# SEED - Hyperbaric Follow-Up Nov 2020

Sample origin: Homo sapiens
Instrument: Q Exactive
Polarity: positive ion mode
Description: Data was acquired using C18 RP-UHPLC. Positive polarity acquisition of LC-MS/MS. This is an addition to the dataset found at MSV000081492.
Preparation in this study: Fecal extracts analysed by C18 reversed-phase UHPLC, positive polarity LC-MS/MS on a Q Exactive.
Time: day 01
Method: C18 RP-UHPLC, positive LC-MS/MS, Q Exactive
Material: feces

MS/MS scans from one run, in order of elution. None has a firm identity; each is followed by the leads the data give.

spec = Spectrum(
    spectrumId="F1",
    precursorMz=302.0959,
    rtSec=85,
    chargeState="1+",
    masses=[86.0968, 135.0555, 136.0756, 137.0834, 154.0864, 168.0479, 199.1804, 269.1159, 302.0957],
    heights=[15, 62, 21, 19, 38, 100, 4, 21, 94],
    label=["", "C7H7N2O+", "C8H10NO+", "C8H11NO+•", "C8H12NO2+", "C8H10NOS+", "", "C15H15N3O2+•", "precursor"]
)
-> [M+H]+ of C15H15N3O2S; best candidate, uncertain: Cc1c[nH]c(CSc2nc3ccc(O)cc3[nH]2)c(C)c1=O.
Ranked candidates for C15H15N3O2S [M+H]+: Cc1c[nH]c(CSc2nc3ccc(O)cc3[nH]2)c(C)c1=O 0.57; COc1ccnc(CSc2nc3c(O)cccc3[nH]2)c1C (in silico) 0.04; not listed 0.39

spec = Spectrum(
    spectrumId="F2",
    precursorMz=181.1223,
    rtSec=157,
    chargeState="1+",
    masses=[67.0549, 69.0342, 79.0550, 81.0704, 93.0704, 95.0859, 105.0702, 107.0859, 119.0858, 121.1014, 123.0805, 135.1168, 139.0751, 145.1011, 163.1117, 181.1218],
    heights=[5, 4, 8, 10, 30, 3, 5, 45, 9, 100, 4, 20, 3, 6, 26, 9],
    label=["C5H7+", "C4H5O+", "C6H7+", "C6H9+", "C7H9+ loss of C4H8O2", "", "C8H9+ loss of C3H8O2", "C8H11+ loss of C3H6O2", "C9H11+ loss of C2H6O2", "C9H13+ loss of C2H4O2", "", "C10H15+ loss of CH2O2", "", "C11H13+ loss of 2 H2O", "C11H15O+ loss of H2O", "precursor"]
)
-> Likely formula C11H16O2 ([M+H]+, ion C11H17O2+).

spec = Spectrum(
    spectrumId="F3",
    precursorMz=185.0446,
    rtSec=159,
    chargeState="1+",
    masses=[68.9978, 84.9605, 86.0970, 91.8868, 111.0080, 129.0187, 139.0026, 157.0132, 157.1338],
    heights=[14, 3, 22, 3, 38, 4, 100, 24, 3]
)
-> Mass differences fit C2H4 to 157.0132, C2H6O to 139.0026. By mass alone: 111.0080 C5H3O3+.

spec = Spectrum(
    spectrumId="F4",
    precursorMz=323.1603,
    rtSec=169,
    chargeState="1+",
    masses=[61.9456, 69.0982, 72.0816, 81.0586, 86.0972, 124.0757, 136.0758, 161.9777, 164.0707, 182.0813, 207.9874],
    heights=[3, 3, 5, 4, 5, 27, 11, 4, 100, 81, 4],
    label=["", "", "C4H10N+", "", "C5H12N+", "C7H10NO+", "C8H10NO+", "", "C9H10NO2+", "C9H12NO3+", ""]
)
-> Best ion formula, uncertain: C16H23N2O5+.

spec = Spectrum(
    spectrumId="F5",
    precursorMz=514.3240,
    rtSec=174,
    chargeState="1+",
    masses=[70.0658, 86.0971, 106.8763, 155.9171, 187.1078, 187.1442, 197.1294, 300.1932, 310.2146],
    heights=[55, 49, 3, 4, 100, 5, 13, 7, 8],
    label=["C4H8N+", "C5H12N+", "", "", "C8H15N2O3+", "C9H19N2O2+", "C10H17N2O2+", "C14H26N3O4+", ""]
)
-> Best ion formula, uncertain: C24H44N5O7+.

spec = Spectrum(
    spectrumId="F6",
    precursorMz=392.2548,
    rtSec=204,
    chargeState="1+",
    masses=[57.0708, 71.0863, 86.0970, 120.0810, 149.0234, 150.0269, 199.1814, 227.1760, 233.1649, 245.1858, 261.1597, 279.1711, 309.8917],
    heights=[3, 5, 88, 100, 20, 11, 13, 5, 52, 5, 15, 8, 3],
    label=["", "C5H11+", "C5H12N+", "C8H10N+", "C8H5O3+", "", "C11H23N2O+", "C12H23N2O2+", "C14H21N2O+", "C12H25N2O3+", "C15H21N2O2+", "C15H23N2O3+", ""]
)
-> Tentatively Leu-Phe-Ile, CCC(C)C(NC(=O)C(Cc1ccccc1)NC(=O)C(N)CC(C)C)C(=O)O or a related isomer (C21H33N3O4, [M+H]+).
Ranked candidates for C21H33N3O4 [M+H]+: Ile-Phe-Ile, CCC(C)C(N)C(=O)NC(Cc1ccccc1)C(=O)NC(C(=O)O)C(C)CC 0.09; Leu-Phe-Ile, CCC(C)C(NC(=O)C(Cc1ccccc1)NC(=O)C(N)CC(C)C)C(=O)O 0.07; Leu-Phe-Leu, CC(C)CC(N)C(=O)NC(Cc1ccccc1)C(=O)NC(CC(C)C)C(=O)O 0.05; Ile-Phe-Leu, CCC(C)C(N)C(=O)NC(Cc1ccccc1)C(=O)NC(CC(C)C)C(=O)O 0.03; not listed 0.76

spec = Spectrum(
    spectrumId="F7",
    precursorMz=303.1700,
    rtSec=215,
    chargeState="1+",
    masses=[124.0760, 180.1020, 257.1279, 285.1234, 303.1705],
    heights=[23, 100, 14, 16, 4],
    label=["C7H10NO+", "C10H14NO2+", "", "", "precursor"]
)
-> Best ion formula, uncertain: C17H23N2O3+.

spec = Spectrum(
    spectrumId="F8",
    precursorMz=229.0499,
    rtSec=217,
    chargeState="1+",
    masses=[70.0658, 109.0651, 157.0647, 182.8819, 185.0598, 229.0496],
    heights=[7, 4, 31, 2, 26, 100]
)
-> Mass differences fit CO2 to 185.0598.

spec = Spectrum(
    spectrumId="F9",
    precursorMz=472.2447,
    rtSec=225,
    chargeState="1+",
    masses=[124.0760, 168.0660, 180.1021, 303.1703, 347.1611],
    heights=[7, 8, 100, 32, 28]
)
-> Candidate ion formulas, none certain: C25H34N3O6+ 0.53. If right, neutral C25H33N3O6, [M+H]+. Assuming C25H34N3O6+: peaks explained: 347.1611 C18H23N2O5+, 303.1703 C17H23N2O3+, 180.1021 C10H14NO2+, 168.0660 C8H10NO3+, 124.0760 C7H10NO+.

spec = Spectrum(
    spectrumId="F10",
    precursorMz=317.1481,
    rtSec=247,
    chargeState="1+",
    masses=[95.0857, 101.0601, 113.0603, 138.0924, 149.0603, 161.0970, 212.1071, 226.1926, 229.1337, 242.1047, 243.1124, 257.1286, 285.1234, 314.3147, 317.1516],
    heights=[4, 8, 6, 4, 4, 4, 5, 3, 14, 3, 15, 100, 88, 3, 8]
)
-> Mass differences fit CH4O to 285.1234, C2H4O2 to 257.1286. By mass alone: 113.0603 C6H9O2+, 101.0601 C5H9O2+.

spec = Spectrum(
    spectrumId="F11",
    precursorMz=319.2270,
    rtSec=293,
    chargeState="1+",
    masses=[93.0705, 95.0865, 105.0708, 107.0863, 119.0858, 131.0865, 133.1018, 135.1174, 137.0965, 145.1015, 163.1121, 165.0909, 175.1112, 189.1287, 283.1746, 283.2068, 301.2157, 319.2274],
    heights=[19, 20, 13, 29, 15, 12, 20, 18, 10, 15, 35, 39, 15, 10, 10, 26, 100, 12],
    label=["C7H9+", "C7H11+", "C8H9+", "C8H11+", "C9H11+", "C10H11+", "C10H13+", "C10H15+", "C9H13O+", "C11H13+", "C11H15O+", "C10H13O2+", "", "C13H17O+", "", "C20H27O+ loss of 2 H2O", "", "precursor"]
)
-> Composition C20H31O3+; not identified further.

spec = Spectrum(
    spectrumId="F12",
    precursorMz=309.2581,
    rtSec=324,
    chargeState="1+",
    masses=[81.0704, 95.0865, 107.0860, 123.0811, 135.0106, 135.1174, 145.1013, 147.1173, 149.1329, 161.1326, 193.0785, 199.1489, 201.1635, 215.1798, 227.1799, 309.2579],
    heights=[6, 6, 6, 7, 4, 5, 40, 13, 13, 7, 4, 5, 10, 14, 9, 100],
    label=["C6H9+", "C7H11+", "C8H11+", "", "", "C10H15+", "C11H13+", "C11H15+", "C11H17+", "C12H17+", "", "C15H19+", "C15H21+", "C16H23+ loss of C7H10", "C17H23+ loss of C6H10", "precursor"]
)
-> Best ion formula, uncertain: C23H33+.

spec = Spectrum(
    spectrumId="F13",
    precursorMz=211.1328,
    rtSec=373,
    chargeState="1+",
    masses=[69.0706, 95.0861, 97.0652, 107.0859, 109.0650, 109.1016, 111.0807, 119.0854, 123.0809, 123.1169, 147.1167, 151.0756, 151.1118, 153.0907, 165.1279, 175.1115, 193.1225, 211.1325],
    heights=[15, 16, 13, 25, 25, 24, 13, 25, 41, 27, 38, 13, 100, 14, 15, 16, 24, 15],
    label=["C5H9+", "C7H11+", "C6H9O+", "C8H11+", "C7H9O+", "C8H13+", "C7H11O+", "C9H11+ loss of C3H8O3", "C8H11O+ loss of C4H8O2", "C9H15+ loss of C3H4O3", "C11H15+ loss of CH2O2 + H2O", "C9H11O2+ loss of C3H8O", "C10H15O+ loss of C2H4O2", "C9H13O2+ loss of C3H6O", "C11H17O+ loss of CH2O2", "C12H15O+ loss of 2 H2O", "C12H17O2+ loss of H2O", "precursor"]
)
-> Likely formula C12H18O3 ([M+H]+, ion C12H19O3+).

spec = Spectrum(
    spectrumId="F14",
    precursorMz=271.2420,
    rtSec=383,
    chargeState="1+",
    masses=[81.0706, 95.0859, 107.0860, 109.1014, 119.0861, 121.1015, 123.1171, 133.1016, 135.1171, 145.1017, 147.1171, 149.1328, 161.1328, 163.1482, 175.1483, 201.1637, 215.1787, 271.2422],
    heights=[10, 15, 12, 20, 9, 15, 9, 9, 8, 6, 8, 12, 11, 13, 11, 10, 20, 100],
    label=["C6H9+", "C7H11+", "C8H11+", "C8H13+", "C9H11+", "C9H13+", "C9H15+", "C10H13+", "C10H15+", "C11H13+", "C11H15+", "C11H17+", "C12H17+", "C12H19+", "C13H19+ loss of C7H12", "C15H21+ loss of C5H10", "", "precursor"]
)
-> Composition C20H31+; not identified further.

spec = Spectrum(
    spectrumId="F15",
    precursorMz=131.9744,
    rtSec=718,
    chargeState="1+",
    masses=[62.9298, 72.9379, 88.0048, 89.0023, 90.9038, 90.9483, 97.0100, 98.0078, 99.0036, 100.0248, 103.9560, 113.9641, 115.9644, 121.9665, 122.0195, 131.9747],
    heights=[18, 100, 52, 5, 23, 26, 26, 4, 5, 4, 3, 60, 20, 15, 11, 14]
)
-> Probably not a sample metabolite as such: iron adduct ion, FeC2H6NO2+.

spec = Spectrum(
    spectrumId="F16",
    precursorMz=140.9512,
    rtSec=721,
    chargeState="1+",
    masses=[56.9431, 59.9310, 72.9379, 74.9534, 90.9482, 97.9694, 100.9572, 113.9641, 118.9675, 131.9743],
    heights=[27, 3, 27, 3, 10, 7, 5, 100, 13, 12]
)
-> Likely inorganic or metal-containing ion.
